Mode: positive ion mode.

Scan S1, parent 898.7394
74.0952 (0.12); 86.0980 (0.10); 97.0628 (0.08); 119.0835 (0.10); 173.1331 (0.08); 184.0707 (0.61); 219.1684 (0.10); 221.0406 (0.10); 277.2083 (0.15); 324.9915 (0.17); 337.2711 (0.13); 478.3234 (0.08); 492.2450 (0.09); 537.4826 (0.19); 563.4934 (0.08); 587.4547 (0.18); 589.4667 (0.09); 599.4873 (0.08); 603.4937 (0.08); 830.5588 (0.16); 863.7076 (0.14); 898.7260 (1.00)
Fragments with one fitting formula: 173.1331 C13H17+, 74.0952 C4H12N+. No formula scored well. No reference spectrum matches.

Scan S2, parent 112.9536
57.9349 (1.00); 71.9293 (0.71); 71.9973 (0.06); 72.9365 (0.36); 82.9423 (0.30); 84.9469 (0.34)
Likely inorganic or metal-containing ion.

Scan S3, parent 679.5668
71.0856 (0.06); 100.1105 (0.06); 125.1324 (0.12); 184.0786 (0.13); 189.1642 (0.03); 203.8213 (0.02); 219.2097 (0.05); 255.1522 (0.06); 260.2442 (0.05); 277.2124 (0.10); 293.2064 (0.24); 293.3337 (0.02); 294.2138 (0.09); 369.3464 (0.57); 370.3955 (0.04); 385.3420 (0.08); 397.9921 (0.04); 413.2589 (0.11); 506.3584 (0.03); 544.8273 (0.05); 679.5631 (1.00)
Fragments with one fitting formula: 125.1324 C9H17+, 71.0856 C5H11+. No formula scored well. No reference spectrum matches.

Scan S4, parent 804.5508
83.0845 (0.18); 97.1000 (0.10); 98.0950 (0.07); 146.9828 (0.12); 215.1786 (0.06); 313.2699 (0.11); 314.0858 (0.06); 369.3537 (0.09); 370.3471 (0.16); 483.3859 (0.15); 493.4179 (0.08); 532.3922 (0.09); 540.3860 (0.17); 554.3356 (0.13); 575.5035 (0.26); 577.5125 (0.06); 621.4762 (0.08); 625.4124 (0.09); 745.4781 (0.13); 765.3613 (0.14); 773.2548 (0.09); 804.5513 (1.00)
A weak lead: PC O-36:5;O, C44H80NO8P, [M+Na]+.
Annotated peaks: m/z 804.5513 precursor; m/z 745.4781 C41H71NaO8P+ (C3H9N lost); m/z 625.4124 C34H60NO7P+•; m/z 483.3859 C32H51O3+; m/z 370.3471 C26H44N+; m/z 369.3537 C27H45+; m/z 215.1786 C16H23+; m/z 146.9828 C4H4O4P+; m/z 97.1000 C7H13+; m/z 83.0845 C6H11+

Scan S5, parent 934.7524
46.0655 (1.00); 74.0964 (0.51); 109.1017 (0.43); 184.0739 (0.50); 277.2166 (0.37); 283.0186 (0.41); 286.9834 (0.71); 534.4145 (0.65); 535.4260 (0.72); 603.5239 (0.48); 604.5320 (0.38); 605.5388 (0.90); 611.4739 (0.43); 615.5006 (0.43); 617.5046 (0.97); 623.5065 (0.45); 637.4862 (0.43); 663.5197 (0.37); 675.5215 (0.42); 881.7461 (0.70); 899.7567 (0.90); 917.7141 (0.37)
Fragments with one fitting formula: 109.1017 C8H13+, 74.0964 C4H12N+, 46.0655 C2H8N+. No formula scored well. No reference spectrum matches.

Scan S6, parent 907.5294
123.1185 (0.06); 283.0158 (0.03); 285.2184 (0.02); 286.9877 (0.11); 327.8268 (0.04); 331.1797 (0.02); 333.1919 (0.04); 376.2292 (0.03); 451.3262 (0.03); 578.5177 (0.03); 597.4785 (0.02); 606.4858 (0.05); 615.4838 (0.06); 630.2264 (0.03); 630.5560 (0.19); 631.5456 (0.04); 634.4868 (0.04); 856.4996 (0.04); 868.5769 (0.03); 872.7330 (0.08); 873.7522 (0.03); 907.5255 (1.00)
A weak lead: PI 38:5, C47H81O13P, [M+Na]+.
Annotated peaks: m/z 907.5255 precursor; m/z 451.3262 C23H47O8+; m/z 333.1919 C16H29O7+; m/z 285.2184 C18H30NaO+

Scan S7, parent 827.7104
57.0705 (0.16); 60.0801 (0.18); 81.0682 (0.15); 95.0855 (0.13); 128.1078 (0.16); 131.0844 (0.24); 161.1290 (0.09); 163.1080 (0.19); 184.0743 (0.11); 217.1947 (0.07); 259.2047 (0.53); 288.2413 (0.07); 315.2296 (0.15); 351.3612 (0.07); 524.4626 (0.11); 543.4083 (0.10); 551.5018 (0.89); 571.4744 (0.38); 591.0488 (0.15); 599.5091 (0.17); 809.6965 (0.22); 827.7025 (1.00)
Neutral losses: H2O to 809.6965. Fragments with one fitting formula: 128.1078 C7H14NO+, 95.0855 C7H11+, 60.0801 C3H10N+, 57.0705 C4H9+. No formula scored well. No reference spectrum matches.

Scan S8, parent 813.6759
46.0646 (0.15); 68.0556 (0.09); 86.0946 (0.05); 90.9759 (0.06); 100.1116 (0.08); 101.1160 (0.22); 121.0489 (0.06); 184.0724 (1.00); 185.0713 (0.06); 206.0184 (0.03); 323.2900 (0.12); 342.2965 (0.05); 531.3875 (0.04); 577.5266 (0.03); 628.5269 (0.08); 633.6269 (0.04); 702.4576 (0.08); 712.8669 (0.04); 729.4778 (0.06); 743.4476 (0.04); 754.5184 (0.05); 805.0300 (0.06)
Fragments with one fitting formula: 100.1116 C6H14N+, 46.0646 C2H8N+. No formula scored well. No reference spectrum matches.

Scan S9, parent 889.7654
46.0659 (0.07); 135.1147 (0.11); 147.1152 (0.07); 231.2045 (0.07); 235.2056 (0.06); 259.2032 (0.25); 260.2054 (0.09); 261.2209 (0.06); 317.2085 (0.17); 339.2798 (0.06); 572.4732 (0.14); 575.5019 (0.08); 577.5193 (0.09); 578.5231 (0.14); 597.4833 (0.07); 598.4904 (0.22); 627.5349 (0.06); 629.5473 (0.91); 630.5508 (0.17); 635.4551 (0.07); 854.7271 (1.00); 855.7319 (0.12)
Neutral losses: H2O + NH3 to 854.7271. Fragments with one fitting formula: 46.0659 C2H8N+. No formula scored well. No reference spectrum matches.

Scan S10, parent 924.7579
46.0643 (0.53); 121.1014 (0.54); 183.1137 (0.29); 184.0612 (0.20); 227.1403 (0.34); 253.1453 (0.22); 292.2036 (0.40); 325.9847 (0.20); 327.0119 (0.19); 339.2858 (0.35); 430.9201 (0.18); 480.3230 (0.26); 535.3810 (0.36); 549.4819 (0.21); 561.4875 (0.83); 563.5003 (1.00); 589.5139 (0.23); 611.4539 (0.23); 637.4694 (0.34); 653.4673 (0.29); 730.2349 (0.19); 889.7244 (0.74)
Fragments with one fitting formula: 121.1014 C9H13+, 46.0643 C2H8N+. No formula scored well. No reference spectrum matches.

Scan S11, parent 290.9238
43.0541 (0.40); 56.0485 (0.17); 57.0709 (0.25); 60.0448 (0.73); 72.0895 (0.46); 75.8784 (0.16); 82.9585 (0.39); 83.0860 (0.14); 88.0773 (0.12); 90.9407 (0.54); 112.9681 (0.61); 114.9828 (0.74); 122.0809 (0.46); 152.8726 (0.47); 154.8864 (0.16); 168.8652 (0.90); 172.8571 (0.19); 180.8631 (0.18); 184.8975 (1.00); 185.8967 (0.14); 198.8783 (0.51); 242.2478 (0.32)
Likely inorganic or metal-containing ion. A better scan would help confirm this.

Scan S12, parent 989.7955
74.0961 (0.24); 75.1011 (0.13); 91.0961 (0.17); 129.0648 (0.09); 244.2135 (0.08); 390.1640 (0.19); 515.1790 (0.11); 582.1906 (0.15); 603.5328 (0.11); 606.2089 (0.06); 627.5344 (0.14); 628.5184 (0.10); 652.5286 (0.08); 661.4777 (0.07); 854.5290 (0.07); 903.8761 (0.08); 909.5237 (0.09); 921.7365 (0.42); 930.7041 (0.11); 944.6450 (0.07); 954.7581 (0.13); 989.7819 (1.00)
Neutral losses: H2O + NH3 to 954.7581, C5H8 to 921.7365. Fragments with one fitting formula: 74.0961 C4H12N+. No formula scored well. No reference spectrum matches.

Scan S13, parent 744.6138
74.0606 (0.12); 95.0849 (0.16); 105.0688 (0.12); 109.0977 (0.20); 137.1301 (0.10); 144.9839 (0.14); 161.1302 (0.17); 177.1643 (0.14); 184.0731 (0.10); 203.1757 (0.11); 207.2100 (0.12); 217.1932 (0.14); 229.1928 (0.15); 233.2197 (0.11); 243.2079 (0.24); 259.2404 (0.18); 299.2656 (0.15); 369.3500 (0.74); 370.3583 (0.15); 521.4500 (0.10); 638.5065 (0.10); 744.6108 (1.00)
Tentative composition C46H82NO6+.
Annotated peaks: m/z 744.6108 precursor; m/z 370.3583 C27H46+•; m/z 369.3500 C27H45+; m/z 259.2404 C19H31+; m/z 217.1932 C16H25+; m/z 207.2100 C15H27+; m/z 184.0731 C9H12O4+•; m/z 177.1643 C13H21+; m/z 105.0688 C8H9+; m/z 95.0849 C7H11+

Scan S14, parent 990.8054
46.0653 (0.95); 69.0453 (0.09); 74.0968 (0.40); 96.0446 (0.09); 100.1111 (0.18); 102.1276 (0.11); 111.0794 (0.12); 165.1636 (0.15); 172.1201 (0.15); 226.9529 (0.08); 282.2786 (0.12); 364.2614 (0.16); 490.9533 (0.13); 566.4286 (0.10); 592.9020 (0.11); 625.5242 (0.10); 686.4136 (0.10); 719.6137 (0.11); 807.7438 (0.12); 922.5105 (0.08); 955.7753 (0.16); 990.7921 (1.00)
Fragments with one fitting formula: 165.1636 C12H21+, 102.1276 C6H16N+, 100.1111 C6H14N+, 74.0968 C4H12N+, 69.0453 C3H5N2+, 46.0653 C2H8N+. No formula scored well. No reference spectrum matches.

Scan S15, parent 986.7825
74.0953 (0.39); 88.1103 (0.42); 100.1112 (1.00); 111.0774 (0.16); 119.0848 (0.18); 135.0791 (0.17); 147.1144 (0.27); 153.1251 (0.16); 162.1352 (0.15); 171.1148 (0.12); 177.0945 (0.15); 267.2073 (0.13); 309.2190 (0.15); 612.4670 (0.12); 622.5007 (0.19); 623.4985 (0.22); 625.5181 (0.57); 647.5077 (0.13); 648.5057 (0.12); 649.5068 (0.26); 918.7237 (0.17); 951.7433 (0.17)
Neutral losses: H2O + NH3 to 951.7433. Fragments with one fitting formula: 119.0848 C9H11+, 100.1112 C6H14N+, 74.0953 C4H12N+. No formula scored well. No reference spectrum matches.

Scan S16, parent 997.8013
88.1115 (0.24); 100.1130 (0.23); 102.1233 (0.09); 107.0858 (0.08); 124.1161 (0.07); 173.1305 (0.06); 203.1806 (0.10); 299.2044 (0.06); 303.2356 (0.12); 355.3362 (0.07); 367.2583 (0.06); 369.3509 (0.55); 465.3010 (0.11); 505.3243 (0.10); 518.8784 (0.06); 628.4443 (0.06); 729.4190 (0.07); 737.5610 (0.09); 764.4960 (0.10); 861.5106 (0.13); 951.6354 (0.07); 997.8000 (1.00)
Fragments with one fitting formula: 107.0858 C8H11+, 100.1130 C6H14N+, 88.1115 C5H14N+. No formula scored well. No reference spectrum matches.

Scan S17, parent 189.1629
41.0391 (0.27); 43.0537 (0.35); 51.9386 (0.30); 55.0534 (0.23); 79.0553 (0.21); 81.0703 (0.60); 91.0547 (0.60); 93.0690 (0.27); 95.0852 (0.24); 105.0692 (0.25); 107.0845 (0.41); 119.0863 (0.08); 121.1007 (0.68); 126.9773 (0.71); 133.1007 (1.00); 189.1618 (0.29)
Tentative composition C14H21+.
Annotated peaks: m/z 189.1618 precursor; m/z 133.1007 C10H13+ (C4H8 lost); m/z 121.1007 C9H13+ (C5H8 lost); m/z 119.0863 C9H11+ (C5H10 lost); m/z 107.0845 C8H11+ (C6H10 lost); m/z 105.0692 C8H9+ (C6H12 lost); m/z 95.0852 C7H11+ (C7H10 lost); m/z 93.0690 C7H9+ (C7H12 lost); m/z 91.0547 C7H7+ (C7H14 lost); m/z 81.0703 C6H9+; m/z 79.0553 C6H7+; m/z 55.0534 C4H7+; m/z 43.0537 C3H7+; m/z 41.0391 C3H5+

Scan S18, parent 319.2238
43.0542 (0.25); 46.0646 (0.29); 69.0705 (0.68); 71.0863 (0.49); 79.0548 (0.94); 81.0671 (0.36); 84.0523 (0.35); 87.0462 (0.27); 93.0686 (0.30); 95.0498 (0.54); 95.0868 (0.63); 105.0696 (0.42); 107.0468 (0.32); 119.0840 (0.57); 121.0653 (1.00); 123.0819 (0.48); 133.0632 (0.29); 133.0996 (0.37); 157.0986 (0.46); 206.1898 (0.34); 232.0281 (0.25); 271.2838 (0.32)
Fragments with one fitting formula: 105.0696 C8H9+, 95.0498 C6H7O+, 79.0548 C6H7+, 71.0863 C5H11+, 69.0705 C5H9+, 46.0646 C2H8N+, 43.0542 C3H7+. No formula scored well. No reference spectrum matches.

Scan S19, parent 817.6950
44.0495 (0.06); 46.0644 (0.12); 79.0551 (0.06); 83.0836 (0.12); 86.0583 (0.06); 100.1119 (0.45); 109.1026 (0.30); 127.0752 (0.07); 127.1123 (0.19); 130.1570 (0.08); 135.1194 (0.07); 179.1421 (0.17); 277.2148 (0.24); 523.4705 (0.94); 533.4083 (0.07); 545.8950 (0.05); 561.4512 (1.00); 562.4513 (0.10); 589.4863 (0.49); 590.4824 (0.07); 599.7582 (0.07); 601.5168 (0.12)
Fragments with one fitting formula: 127.1123 C8H15O+, 100.1119 C6H14N+, 79.0551 C6H7+, 46.0644 C2H8N+, 44.0495 C2H6N+. No formula scored well. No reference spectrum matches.

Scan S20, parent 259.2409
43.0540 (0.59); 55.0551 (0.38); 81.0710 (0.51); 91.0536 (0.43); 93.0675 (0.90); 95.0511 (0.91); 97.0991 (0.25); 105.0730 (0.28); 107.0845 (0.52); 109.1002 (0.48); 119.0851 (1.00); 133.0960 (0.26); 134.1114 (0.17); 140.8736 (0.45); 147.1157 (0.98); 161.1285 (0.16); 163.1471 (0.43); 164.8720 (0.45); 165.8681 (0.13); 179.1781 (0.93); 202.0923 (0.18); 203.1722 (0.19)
Tentative composition C19H31+.
Annotated peaks: m/z 179.1781 C13H23+ (C6H8 lost); m/z 163.1471 C12H19+ (C7H12 lost); m/z 147.1157 C11H15+; m/z 119.0851 C9H11+; m/z 109.1002 C8H13+; m/z 107.0845 C8H11+; m/z 91.0536 C7H7+; m/z 55.0551 C4H7+; m/z 43.0540 C3H7+

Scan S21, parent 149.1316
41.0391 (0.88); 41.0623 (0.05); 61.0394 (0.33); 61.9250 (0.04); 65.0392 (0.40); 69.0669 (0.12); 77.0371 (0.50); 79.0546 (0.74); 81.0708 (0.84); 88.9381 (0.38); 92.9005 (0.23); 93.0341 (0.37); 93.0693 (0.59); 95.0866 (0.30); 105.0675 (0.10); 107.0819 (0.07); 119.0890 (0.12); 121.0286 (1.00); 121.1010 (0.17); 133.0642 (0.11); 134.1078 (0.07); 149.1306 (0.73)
Neutral losses: C2H4 to 121.1010, C4H8 to 93.0693. Fragments with one fitting formula: 121.1010 C9H13+, 95.0866 C7H11+, 93.0693 C7H9+, 81.0708 C6H9+, 79.0546 C6H7+, 65.0392 C5H5+, 41.0391 C3H5+. No formula scored well. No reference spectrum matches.

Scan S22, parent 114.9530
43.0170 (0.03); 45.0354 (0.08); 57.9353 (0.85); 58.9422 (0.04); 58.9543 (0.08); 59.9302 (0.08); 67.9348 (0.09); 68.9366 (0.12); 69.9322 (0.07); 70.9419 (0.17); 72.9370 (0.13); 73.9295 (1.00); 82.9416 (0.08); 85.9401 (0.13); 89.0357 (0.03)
Likely inorganic or metal-containing ion.

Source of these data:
Organism: Homo sapiens
Instrument: 6545 Q-TOF LC/MS
Study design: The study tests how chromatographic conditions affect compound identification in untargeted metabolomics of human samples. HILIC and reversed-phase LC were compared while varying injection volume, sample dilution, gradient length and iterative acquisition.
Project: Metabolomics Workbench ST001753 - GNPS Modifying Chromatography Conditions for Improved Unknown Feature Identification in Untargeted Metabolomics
